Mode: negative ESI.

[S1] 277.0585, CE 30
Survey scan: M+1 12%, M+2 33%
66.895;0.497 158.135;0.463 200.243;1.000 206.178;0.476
Tentative composition C10H14ClN2O5-. Another ion of the same compound would help confirm this. Much of the strong signal is not assigned to this ion. Retention 2.7 min.

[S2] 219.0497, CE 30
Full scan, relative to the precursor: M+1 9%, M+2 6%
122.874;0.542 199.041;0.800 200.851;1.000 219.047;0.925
Tentative composition C8H11O7-. A better scan would help confirm this. Much of the strong signal is not assigned to this ion. Retention 2.9 min.

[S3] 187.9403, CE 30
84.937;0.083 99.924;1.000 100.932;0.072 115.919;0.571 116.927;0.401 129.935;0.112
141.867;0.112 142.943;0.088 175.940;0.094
Reads as inorganic or metal-containing ion. Retention 2.7 min.

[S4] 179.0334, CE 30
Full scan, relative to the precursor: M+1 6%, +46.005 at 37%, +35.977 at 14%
135.043;1.000[C8H7O2- loss of CO2] 179.033;0.302[C9H7O4- (precursor)]
Likely formula C9H8O4 ([M-H]-, ion C9H7O4-). A better scan would help confirm this. Retention 3.0 min.
Structure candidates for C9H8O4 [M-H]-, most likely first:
  Caffeic acid, O=C(O)C=Cc1ccc(O)c(O)c1 (26%)
  2,3-Dihydroxycinnamic acid, O=C(O)C=Cc1cccc(O)c1O (6%)
  COC(=O)c1ccc(C(=O)O)cc1 (5%)
  something else (63%)

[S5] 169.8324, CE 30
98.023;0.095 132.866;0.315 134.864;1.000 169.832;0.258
Reads as inorganic or metal-containing ion. A better scan would help confirm this. Retention 2.7 min.

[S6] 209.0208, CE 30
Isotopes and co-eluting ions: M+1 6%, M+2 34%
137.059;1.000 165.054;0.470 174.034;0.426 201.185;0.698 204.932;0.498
Tentative composition C7H10ClO5-. Another ion of the same compound would help confirm this. Much of the strong signal is not assigned to this ion. Retention 2.7 min.

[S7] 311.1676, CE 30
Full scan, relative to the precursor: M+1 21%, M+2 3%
55.931;0.006 183.011;0.048[C8H7O3S- loss of C9H20] 184.018;0.007 189.054;0.007 311.167;1.000[C17H27O3S- (precursor)]
Likely formula C17H28O3S ([M-H]-, ion C17H27O3S-). Retention 2.9 min.
Structure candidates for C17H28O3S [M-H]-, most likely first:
  4-undecan-3-ylbenzenesulfonic acid, CCCCCCCCC(CC)c1ccc(S(=O)(=O)O)cc1 (35%)
  C11-LAS, CCCCCCC(CCCC)c1ccc(S(=O)(=O)O)cc1 (14%)
  4-undecylbenzenesulfonic acid, CCCCCCCCCCCc1ccc(S(=O)(=O)O)cc1 (9%)
  4-undecan-2-ylbenzenesulfonic acid, CCCCCCCCCC(C)c1ccc(S(=O)(=O)O)cc1 (4%)
  something else (38%)

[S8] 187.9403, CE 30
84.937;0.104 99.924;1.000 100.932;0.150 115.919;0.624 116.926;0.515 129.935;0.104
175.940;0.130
Reads as inorganic or metal-containing ion. Retention 2.9 min.

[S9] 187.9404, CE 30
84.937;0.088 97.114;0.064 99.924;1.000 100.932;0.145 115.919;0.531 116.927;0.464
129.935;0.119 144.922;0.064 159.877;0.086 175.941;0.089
Reads as inorganic or metal-containing ion. Retention 2.8 min.

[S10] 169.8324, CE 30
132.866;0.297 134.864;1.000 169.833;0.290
Reads as inorganic or metal-containing ion. A better scan would help confirm this. Retention 2.8 min.

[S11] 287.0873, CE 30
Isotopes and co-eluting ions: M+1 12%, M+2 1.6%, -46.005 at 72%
50.976;0.042 68.942;0.055 124.168;0.050 125.034;0.083[C5H5N2O2- loss of C6H10O5] 149.916;0.054 199.203;0.055
199.220;0.073 241.082;1.000[C10H13N2O5- loss of CH2O2]
Tentative composition C11H15N2O7-. A better scan would help confirm this. Retention 2.8 min.

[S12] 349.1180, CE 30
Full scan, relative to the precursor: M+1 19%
72.007;0.033 100.002;0.374[C3H2NO3-] 119.049;1.000[C8H7O- (*C=Cc1ccc(O)cc1)] 130.065;0.035 142.065;0.231[C10H8N-] 145.028;0.664[C9H5O2- (*C(=O)C=Cc1ccc(O)cc1)]
146.059;0.045[C9H8NO-] 147.044;0.067[C9H7O2- (*C(=O)C=Cc1ccc(O)cc1)] 157.075;0.219[C10H9N2- loss of C10H8O4] 159.091;0.066[C10H11N2- loss of C10H6O4] 176.069;0.070[C10H10NO2- loss of C10H7NO2] 186.055;0.289[C11H8NO2- (*C(Cc1c[nH]c2ccccc12)C(=O)O)]
193.049;0.040 203.081;0.062[C11H11N2O2- (*NC(Cc1c[nH]c2ccccc12)C(=O)O)] 229.061;0.817[C12H9N2O3- (*C(=O)NC(Cc1c[nH]c2ccccc12)C(=O)O)] 269.063;0.046 305.128;0.175[C19H17N2O2- loss of CO2] 349.119;0.165[C20H17N2O4- (precursor)]
[M-H]- of C20H18N2O4, probably O=C(C=Cc1ccc(O)cc1)NC(Cc1c[nH]c2ccccc12)C(=O)O. Class: Carboxylic acids and derivatives. Retention 3.0 min.
Structure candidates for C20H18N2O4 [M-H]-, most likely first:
  O=C(C=Cc1ccc(O)cc1)NC(Cc1c[nH]c2ccccc12)C(=O)O (75%)
  something else (25%)

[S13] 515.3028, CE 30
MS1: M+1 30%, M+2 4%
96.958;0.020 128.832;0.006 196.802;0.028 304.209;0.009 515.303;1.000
Ion formula C27H47O7S-; adduct and structure open. A better scan would help confirm this. Retention 2.8 min.

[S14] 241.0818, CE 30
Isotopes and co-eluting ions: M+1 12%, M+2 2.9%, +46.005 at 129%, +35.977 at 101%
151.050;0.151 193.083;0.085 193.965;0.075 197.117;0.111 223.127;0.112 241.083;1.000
Ion formula C10H13N2O5-; adduct and structure open. A better scan would help confirm this. Retention 2.7 min.

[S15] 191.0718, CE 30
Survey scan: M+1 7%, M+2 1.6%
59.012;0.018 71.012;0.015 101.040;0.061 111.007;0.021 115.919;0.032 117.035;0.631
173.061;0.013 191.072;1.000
Formula candidates: C11H11O3- (score 0.86, explains 78%). The first would be C11H12O3 as [M-H]-. Assuming C11H11O3-: main product ions: 117.035 C8H5O-, 101.040 C8H5-. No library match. Retention 2.9 min.

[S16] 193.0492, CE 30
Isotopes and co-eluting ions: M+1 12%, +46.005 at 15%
74.023;0.034 83.012;0.036[C4H3O2- loss of C6H6O2] 91.104;0.006 111.853;0.008 137.059;0.008[C8H9O2- loss of C2O2] 149.059;0.014[C9H9O2- loss of CO2]
165.054;0.033[C9H9O3- loss of CO] 175.038;0.049[C10H7O3- loss of H2O] 193.049;1.000[C10H9O4- (precursor)]
Likely formula C10H10O4 ([M-H]-, ion C10H9O4-). Retention 2.8 min.

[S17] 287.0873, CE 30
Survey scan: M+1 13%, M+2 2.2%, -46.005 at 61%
59.012;0.071[C2H3O2-] 125.034;0.082[C5H5N2O2- loss of C6H10O5] 241.081;1.000[C10H13N2O5- loss of CH2O2]
Tentative composition C11H15N2O7-. Retention 2.7 min.

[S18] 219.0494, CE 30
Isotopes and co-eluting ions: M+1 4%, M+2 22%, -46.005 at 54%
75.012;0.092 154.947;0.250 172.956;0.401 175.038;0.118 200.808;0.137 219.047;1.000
Tentative composition C8H11O7-. Another ion of the same compound would help confirm this. Retention 2.9 min.

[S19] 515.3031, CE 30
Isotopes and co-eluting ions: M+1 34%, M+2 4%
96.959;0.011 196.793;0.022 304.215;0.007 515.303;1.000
Ion formula C27H47O7S-; adduct and structure open. A better scan would help confirm this. Retention 2.9 min.

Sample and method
Acquired on: Thermo Q Exactive Plus Orbitrap
Method: HILIC, negative mode
Run type: pooled QC
This injection: material: Jejunum
Data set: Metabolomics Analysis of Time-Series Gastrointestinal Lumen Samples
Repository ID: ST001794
